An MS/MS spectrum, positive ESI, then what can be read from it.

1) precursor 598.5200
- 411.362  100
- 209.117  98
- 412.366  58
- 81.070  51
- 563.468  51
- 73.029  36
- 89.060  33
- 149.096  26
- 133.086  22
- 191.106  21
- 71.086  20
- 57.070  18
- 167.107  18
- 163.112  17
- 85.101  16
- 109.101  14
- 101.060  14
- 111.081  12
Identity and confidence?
Fragments with one fitting formula: 163.112 C11H15O+, 149.096 C10H13O+, 111.081 C7H11O+, 109.101 C8H13+, 89.060 C4H9O2+, 85.101 C6H13+, 81.070 C6H9+, 73.029 C3H5O2+, 71.086 C5H11+, 57.070 C4H9+. Often a marker: 89.060 (polyethylene glycol unit); isomers are possible. Retention 430 s.

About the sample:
Source: Homo sapiens
Acquired on: Q Exactive
Study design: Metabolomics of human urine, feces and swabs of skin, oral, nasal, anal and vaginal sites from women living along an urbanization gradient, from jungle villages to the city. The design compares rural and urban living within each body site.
This injection: extract: ethanol-water (9:1); clinical group: healthy; material: anal region; method: C18 positive ESI, Q Exactive
Project: Amerindians UrbanizationGradient
Repository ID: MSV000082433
